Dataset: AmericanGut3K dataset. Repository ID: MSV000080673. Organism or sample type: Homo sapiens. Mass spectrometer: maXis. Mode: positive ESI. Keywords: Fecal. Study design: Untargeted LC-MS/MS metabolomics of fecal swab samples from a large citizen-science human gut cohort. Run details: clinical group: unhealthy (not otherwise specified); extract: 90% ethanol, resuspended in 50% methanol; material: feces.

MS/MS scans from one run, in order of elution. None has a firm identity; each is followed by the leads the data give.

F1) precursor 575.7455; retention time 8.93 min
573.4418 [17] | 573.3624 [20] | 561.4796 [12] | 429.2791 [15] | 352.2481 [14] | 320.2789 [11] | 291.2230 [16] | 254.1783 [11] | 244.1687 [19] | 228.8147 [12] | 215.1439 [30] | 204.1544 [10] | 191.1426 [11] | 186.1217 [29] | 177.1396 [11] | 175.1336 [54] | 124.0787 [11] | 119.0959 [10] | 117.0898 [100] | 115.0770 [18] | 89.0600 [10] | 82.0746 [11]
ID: Small ions: 89.0600 C4H9O2+.

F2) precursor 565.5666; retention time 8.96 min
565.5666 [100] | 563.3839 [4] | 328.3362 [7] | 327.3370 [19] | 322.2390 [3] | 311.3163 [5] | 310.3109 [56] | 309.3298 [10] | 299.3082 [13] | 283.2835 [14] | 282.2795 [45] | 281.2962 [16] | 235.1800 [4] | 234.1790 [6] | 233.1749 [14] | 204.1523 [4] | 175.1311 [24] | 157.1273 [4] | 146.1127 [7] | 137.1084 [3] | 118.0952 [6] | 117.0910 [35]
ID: Likely N-[2-(hexadecanoylamino)ethyl]octadecanamide, CCCCCCCCCCCCCCCCCC(=O)NCCNC(=O)CCCCCCCCCCCCCCC or a close isomer (C36H72N2O2, [M+H]+). Class: Fatty Acyls. (p = 0.77).
Chance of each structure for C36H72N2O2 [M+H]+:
  N-[2-(hexadecanoylamino)ethyl]octadecanamide, CCCCCCCCCCCCCCCCCC(=O)NCCNC(=O)CCCCCCCCCCCCCCC 0.77
  other 0.23
Peak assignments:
  565.5666 C36H73N2O2+ precursor
  327.3370 C20H43N2O+
  310.3109 C20H40NO+
  282.2795 C18H36NO+
  281.2962 C18H37N2+
  117.0910 C6H13O2+

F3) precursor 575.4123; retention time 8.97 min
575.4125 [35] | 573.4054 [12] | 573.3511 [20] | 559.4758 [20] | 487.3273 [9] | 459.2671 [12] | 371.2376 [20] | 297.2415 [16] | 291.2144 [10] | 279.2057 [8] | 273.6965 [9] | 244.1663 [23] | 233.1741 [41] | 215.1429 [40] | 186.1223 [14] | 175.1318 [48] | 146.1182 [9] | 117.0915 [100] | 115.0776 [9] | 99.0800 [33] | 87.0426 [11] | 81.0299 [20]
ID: Small ions: 146.1182 C7H16NO2+, 117.0915 C6H13O2+.

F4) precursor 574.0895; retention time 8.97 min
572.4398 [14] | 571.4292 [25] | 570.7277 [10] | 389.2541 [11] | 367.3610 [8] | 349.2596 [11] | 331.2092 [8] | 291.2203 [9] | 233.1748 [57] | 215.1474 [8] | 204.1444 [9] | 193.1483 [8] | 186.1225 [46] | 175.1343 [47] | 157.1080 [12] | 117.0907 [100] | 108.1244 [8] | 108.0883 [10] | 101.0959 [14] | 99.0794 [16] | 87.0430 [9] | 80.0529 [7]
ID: Small ions: 157.1080 C6H13N4O+, 117.0907 C6H13O2+, 101.0959 C6H13O+.

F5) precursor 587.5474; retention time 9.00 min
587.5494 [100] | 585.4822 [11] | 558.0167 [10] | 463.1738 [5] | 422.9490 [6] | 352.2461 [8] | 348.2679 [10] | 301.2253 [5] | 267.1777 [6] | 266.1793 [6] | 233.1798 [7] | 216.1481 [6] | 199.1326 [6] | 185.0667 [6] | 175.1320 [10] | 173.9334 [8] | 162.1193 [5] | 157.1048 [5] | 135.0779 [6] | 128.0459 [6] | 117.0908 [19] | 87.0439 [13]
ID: Best ion formula, uncertain: C36H72N2NaO2+. Another ion of the same compound would help confirm this.

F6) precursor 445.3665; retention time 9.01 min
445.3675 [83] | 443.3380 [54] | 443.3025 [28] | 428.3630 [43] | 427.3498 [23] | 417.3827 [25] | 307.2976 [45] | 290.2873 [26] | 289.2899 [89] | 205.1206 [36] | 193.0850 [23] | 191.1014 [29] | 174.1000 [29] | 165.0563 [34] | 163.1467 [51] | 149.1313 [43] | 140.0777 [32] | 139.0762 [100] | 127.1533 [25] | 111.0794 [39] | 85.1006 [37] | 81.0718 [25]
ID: Ion formula C29H49O3+; adduct and structure open. This scan alone may not settle the call.

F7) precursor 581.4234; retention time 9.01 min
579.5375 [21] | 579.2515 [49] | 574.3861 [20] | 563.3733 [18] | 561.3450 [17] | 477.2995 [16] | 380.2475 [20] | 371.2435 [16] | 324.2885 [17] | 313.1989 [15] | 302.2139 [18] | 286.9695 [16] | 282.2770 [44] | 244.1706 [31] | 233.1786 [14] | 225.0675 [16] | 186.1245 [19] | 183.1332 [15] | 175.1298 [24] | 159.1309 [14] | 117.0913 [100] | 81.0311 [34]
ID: Small ions: 117.0913 C6H13O2+.

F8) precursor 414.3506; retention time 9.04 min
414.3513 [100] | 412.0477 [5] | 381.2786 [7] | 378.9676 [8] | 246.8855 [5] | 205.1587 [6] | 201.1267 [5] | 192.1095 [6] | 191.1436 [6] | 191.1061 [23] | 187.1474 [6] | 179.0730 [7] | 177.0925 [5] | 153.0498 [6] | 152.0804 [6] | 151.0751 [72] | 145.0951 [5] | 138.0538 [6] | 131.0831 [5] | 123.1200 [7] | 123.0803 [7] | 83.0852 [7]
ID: Small ions: 123.0803 C8H11O+, 83.0852 C6H11+.

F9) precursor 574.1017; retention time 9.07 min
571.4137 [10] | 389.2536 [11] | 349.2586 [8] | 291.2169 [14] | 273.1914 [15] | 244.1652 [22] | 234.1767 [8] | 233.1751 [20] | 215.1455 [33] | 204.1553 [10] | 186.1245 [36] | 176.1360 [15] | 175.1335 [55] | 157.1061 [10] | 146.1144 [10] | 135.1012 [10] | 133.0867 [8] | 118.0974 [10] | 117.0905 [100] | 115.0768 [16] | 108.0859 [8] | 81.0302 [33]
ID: Small ions: 135.1012 C6H15O3+, 118.0974 C4H12N3O+.

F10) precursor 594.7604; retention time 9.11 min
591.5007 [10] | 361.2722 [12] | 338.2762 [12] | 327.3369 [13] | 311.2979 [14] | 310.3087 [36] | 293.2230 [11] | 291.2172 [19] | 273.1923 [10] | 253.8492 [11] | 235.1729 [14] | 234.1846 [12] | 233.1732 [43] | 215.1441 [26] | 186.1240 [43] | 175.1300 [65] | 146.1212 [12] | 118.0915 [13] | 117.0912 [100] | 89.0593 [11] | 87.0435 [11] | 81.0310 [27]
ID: Small ions: 117.0912 C6H13O2+, 89.0593 C4H9O2+, 87.0435 C4H7O2+.

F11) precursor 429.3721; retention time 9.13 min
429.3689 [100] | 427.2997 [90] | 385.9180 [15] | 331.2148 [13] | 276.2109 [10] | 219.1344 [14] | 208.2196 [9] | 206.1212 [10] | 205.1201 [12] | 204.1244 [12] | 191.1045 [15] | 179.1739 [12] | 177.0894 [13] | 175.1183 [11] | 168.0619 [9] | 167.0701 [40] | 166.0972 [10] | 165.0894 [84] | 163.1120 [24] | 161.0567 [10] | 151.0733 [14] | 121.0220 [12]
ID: Small ions: 166.0972 C8H12N3O+, 163.1120 C11H15O+.

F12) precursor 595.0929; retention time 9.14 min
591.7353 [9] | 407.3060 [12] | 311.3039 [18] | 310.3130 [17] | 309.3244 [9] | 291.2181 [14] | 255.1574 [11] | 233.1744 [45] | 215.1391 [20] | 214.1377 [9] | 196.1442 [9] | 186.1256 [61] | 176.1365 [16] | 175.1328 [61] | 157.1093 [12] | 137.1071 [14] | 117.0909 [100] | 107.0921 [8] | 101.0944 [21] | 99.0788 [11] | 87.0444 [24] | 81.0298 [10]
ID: Small ions: 137.1071 C8H13N2+, 117.0909 C6H13O2+, 87.0444 C4H7O2+.

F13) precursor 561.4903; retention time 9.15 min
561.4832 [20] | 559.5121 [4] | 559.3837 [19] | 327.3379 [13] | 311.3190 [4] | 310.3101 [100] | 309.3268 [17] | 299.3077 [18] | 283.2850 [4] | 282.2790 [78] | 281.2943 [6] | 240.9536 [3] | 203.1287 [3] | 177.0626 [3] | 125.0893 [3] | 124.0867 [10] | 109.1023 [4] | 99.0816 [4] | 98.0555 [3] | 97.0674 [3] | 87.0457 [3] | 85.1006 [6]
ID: Best ion formula, uncertain: C36H65O4+. This scan alone may not settle the call. Some main peaks are unassigned, so the spectrum may be mixed.

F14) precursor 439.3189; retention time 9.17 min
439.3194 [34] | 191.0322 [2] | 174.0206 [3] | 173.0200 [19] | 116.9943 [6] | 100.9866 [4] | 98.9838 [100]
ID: Best ion formula, uncertain: C27H44NaO3+. Another ion of the same compound would help confirm this. (p = 0.85).
Peak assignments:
  439.3194 C27H44NaO3+ precursor
  173.0200 C8H6NaO3+

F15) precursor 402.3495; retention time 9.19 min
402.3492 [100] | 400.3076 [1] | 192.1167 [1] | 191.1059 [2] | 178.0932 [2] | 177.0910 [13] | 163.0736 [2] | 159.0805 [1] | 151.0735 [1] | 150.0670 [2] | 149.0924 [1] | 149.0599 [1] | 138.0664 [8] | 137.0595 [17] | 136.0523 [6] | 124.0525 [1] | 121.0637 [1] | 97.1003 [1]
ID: Small ions: 149.0924 C5H13N2O3+, 138.0664 C6H8N3O+.
